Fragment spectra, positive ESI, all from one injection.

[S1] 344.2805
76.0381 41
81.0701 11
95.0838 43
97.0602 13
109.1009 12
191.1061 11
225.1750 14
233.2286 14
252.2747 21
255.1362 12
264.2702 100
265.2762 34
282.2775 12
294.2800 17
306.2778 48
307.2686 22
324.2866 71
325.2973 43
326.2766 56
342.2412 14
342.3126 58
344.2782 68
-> Ion formula C19H38NO4+; adduct and structure open. tR 499 s.

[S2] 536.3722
81.0679 3
104.1067 14 C5H14NO+
118.0857 2 C5H12NO2+
125.0000 3 C2H6O4P+
184.0745 53 C12H10NO+
185.0766 7
186.0758 4 C8H12NO4+
187.1532 2
277.2231 3
291.1905 2
295.1318 2
300.0075 2
353.3104 5
365.3118 3
403.2947 2
501.3948 3
518.3589 6 C27H53NO6P+
533.2880 6
533.3374 4
534.3374 6
534.3903 4
536.3720 100 precursor
-> Probably LPC 19:1, C27H54NO7P, as [M+H]+. tR 496 s.

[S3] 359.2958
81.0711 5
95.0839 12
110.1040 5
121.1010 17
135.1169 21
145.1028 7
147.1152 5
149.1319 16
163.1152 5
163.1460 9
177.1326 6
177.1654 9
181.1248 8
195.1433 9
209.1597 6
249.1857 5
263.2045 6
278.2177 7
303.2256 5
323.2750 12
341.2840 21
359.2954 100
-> Ion formula C24H39O2+; adduct and structure open. A better scan would help confirm this. tR 488 s.

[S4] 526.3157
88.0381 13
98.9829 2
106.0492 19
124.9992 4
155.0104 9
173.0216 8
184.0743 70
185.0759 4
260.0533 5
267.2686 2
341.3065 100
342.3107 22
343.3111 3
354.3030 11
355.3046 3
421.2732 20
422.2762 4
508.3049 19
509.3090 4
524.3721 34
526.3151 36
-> Ion formula C24H49NO9P+; adduct and structure open. A better scan would help confirm this. tR 496 s.

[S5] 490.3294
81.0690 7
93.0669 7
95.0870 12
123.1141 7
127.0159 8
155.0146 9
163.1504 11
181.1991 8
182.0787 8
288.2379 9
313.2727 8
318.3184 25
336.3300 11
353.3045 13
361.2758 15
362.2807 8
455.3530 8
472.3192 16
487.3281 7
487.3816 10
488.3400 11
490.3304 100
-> Best ion formula, uncertain: C25H49NO6P+. A better scan would help confirm this. tR 497 s.

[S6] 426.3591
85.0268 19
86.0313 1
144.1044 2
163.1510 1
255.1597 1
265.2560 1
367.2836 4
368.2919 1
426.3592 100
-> Ion formula C25H48NO4+; adduct and structure open. A better scan would help confirm this. tR 495 s.

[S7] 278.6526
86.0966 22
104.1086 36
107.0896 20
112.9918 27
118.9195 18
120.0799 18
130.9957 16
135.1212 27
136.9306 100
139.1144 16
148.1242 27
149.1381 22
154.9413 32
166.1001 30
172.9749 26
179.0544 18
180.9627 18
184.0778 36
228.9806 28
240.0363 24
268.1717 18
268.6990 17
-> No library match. Formula: undetermined. tR 508 s.

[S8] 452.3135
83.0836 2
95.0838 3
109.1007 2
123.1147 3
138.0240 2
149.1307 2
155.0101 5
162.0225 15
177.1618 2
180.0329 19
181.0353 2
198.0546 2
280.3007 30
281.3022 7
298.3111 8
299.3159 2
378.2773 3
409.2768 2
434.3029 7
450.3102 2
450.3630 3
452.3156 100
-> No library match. Formula: undetermined. Low-mass fragments fit 109.1007 C8H13+. tR 492 s.

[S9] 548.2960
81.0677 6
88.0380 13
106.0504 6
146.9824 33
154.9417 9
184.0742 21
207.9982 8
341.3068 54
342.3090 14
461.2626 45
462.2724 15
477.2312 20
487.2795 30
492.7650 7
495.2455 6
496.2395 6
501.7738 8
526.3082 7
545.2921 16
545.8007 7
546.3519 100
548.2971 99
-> Ion formula C24H48NNaO9P+; adduct and structure open. A better scan would help confirm this. tR 500 s.

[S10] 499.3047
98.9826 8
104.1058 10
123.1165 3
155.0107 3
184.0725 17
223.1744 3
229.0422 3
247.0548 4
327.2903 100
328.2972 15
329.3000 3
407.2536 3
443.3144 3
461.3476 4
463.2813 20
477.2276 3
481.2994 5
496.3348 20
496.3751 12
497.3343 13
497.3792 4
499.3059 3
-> Ion formula C23H48O9P+; adduct and structure open. A better scan would help confirm this. tR 499 s.

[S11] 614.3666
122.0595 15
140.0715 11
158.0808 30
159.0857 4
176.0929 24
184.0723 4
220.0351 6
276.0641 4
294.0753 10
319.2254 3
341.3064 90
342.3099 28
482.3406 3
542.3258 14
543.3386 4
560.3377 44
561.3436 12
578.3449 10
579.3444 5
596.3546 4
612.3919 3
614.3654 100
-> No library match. Formula: undetermined. Losses from the precursor: 2 H2O to 578.3449. Low-mass fragments fit 158.0808 C7H12NO3+. tR 499 s.

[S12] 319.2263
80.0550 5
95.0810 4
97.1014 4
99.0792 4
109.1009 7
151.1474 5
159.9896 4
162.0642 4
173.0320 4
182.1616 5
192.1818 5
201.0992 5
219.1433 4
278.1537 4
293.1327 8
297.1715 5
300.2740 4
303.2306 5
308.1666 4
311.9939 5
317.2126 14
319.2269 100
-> Best ion formula, uncertain: C20H31O3+. A better scan would help confirm this. tR 495 s.

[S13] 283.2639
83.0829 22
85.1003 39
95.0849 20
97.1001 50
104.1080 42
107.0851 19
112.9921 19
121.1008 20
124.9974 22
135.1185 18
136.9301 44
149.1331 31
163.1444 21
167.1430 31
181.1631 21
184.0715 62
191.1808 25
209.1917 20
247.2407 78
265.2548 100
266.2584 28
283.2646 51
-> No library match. Formula: undetermined. Losses from the precursor: 2 H2O to 247.2407. Low-mass fragments fit 167.1430 C11H19O+, 95.0849 C7H11+, 85.1003 C6H13+. tR 510 s.

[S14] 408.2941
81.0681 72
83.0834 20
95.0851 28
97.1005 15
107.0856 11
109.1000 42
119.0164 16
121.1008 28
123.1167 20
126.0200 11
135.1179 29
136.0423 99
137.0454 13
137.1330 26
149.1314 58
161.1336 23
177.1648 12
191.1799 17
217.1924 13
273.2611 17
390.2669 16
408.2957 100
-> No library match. Formula: undetermined. Low-mass fragments fit 149.1314 C11H17+, 123.1167 C9H15+, 121.1008 C9H13+, 107.0856 C8H11+, 97.1005 C7H13+, 95.0851 C7H11+. tR 493 s.

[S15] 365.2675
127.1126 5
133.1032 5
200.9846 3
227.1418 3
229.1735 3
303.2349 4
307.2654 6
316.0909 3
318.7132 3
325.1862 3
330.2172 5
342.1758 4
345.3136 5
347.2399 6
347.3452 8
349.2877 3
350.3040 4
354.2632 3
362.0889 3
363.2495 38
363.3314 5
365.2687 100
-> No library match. Formula: undetermined. tR 496 s.

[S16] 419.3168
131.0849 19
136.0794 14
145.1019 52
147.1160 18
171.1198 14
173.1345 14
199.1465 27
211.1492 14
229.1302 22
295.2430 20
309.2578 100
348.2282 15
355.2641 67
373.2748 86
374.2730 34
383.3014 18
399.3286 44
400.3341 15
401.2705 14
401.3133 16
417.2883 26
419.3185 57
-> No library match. Formula: undetermined. Low-mass fragments fit 147.1160 C11H15+, 131.0849 C10H11+. tR 494 s.

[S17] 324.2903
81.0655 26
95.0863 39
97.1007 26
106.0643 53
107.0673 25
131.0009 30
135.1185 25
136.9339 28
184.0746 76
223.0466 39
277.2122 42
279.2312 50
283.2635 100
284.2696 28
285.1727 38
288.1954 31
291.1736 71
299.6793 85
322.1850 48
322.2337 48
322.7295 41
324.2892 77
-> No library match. Formula: undetermined. Losses from the precursor: C2H7N to 279.2312. Low-mass fragments fit 106.0643 C7H8N+, 97.1007 C7H13+. tR 512 s.

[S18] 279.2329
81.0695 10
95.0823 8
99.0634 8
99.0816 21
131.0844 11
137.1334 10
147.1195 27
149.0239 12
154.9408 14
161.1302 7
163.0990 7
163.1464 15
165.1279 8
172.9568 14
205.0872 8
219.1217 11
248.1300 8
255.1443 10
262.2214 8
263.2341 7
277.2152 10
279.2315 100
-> Best ion formula, uncertain: C18H31O2+. tR 495 s.

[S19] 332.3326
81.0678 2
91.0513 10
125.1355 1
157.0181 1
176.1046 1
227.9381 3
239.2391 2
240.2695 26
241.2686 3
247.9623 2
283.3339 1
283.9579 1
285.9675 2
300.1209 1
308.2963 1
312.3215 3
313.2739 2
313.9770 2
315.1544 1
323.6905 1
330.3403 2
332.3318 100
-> Best ion formula, uncertain: C23H42N+. tR 498 s.

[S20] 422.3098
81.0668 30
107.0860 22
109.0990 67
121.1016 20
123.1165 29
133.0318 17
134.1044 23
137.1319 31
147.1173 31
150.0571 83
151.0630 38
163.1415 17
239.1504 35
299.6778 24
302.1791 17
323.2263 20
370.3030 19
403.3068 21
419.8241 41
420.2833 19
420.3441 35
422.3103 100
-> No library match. Formula: undetermined. Low-mass fragments fit 147.1173 C11H15+, 137.1319 C10H17+, 123.1165 C9H15+, 121.1016 C9H13+, 107.0860 C8H11+. tR 513 s.

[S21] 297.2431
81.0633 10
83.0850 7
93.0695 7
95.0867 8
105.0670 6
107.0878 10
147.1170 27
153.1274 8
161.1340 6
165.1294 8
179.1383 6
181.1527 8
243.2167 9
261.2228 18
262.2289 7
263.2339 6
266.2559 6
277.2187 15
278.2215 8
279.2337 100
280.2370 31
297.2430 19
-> Ion formula C18H33O3+; adduct and structure open. tR 493 s.

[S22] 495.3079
81.0693 6 C6H9+
83.0834 4
97.0970 4
98.9831 15 H4O4P+
104.1055 6
109.0990 6
112.0507 4
116.0707 5
124.9998 5 C2H6O4P+
135.1174 4 C10H15+
145.1013 6 C11H13+
155.0105 100 C3H8O5P+
173.0211 38 C3H10O6P+
184.0737 27
229.0467 47 C6H14O7P+
240.1028 4
247.0588 19
249.2637 4
327.2892 37 C20H39O3+
448.2691 4
493.3086 5
495.3086 33 precursor
-> Probably LPG O-18:2, C24H47O8P, as [M+H]+. tR 501 s.

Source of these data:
Organism or sample type: Mus musculus
Mass spectrometer: maXis
Preparation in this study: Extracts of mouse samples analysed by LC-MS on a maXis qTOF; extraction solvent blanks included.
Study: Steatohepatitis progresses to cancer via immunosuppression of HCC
